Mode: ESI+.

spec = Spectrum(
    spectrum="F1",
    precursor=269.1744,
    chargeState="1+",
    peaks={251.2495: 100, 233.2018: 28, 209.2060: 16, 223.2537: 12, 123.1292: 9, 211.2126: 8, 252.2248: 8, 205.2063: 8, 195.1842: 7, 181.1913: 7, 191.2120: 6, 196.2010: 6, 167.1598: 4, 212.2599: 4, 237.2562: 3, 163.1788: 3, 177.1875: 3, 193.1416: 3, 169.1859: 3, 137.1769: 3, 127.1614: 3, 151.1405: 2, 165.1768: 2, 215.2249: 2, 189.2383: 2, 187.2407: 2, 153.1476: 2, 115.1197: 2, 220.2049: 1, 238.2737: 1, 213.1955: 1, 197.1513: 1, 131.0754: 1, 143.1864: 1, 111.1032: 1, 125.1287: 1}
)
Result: Ion formula C15H25O4+; adduct and structure open. A better scan would help confirm this. Much of the strong signal is not assigned to this ion. Elutes at 4.9 min.

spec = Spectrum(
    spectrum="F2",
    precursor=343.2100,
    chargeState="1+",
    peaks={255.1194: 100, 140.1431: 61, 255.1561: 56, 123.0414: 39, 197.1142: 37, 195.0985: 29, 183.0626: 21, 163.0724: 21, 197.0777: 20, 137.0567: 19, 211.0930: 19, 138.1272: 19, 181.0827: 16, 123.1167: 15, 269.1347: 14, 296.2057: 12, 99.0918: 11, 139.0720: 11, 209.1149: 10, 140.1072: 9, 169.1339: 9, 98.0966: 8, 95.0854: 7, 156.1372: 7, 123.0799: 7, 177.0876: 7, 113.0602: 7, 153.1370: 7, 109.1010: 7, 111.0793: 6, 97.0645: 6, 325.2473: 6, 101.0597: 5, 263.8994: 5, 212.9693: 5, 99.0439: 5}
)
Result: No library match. No confident formula. By mass alone: 169.1339 C9H17N2O+, 140.1431 C9H18N+, 140.1072 C8H14NO+, 138.1272 C9H16N+, 123.1167 C9H15+, 113.0602 C6H9O2+, 109.1010 C8H13+, 101.0597 C5H9O2+, 99.0918 C5H11N2+, 98.0966 C6H12N+, 95.0854 C7H11+. Elutes at 5.0 min.

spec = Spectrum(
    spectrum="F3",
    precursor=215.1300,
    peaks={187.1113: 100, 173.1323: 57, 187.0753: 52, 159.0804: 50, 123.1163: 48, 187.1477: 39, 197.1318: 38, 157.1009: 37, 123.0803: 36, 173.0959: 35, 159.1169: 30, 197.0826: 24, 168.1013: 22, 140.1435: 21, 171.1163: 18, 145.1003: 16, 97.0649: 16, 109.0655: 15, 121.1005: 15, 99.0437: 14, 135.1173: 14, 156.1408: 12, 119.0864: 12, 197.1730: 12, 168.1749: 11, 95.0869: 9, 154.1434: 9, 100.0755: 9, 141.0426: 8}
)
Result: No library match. No confident formula. By mass alone: 173.1323 C13H17+, 171.1163 C13H15+, 159.1169 C12H15+, 157.1009 C12H13+, 145.1003 C11H13+, 140.1435 C9H18N+, 135.1173 C10H15+, 123.1163 C9H15+, 121.1005 C9H13+, 109.0655 C7H9O+. Elutes at 4.9 min.

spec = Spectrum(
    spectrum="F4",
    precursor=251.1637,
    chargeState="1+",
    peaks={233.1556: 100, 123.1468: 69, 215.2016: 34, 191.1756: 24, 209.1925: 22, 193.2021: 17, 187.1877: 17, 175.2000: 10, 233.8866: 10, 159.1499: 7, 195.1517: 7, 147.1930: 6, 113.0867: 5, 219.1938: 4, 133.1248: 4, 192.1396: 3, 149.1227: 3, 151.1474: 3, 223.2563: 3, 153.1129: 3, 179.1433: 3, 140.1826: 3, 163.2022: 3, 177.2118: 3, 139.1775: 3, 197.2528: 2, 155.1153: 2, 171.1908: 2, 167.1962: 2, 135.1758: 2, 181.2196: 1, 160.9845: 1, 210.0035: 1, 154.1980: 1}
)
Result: Ion formula C15H23O3+; adduct and structure open. A better scan would help confirm this. Much of the strong signal is not assigned to this ion. Elutes at 5.0 min.

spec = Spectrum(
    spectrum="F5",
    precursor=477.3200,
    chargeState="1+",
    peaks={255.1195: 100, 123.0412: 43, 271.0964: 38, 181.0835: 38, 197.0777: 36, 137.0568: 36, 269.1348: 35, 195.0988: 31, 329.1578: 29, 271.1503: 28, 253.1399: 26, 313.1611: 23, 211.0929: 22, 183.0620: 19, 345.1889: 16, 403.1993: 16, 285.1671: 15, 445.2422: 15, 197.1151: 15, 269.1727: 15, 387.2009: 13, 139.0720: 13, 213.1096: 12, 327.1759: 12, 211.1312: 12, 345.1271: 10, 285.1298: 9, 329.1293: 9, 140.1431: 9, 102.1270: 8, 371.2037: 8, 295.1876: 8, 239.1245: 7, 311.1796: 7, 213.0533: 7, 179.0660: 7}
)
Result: Ion formula probably C28H45O6+. A better scan would help confirm this. Much of the strong signal is not assigned to this ion. Elutes at 5.0 min.

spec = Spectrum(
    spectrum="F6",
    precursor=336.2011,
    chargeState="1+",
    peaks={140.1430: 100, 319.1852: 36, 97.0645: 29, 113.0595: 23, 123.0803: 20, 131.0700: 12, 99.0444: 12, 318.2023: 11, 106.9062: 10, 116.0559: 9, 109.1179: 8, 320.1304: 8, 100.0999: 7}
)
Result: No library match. No confident formula. By mass alone: 140.1430 C9H18N+, 99.0444 C5H7O2+. Elutes at 5.0 min.

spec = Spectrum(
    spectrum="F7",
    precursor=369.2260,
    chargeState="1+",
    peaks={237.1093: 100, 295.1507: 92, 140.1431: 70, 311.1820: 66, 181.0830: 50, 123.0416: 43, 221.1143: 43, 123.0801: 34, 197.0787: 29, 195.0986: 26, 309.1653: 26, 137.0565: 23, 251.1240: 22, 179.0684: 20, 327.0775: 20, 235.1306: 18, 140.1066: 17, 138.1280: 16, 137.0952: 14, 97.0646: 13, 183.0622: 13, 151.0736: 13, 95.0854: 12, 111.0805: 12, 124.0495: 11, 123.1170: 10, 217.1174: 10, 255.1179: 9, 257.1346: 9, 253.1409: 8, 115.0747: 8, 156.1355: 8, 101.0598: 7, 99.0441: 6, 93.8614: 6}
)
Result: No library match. No confident formula. By mass alone: 140.1431 C9H18N+, 138.1280 C9H16N+, 124.0495 C5H6N3O+, 123.1170 C9H15+, 111.0805 C7H11O+, 101.0598 C5H9O2+, 99.0441 C5H7O2+, 95.0854 C7H11+. Elutes at 4.8 min.

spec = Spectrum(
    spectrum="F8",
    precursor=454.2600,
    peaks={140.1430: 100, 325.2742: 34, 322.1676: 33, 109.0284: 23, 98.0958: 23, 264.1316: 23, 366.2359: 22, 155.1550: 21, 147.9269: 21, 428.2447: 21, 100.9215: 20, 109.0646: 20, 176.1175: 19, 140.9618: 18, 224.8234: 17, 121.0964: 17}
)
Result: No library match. No confident formula. By mass alone: 140.1430 C9H18N+, 121.0964 C4H13N2O2+, 98.0958 C6H12N+. Elutes at 4.9 min.

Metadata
Species: Homo sapiens
Mass spectrometer: LTQ Orbitrap Velos
Time: 12 h
Material: primary human airway epithelial cells
Treatment: mock infection
Method: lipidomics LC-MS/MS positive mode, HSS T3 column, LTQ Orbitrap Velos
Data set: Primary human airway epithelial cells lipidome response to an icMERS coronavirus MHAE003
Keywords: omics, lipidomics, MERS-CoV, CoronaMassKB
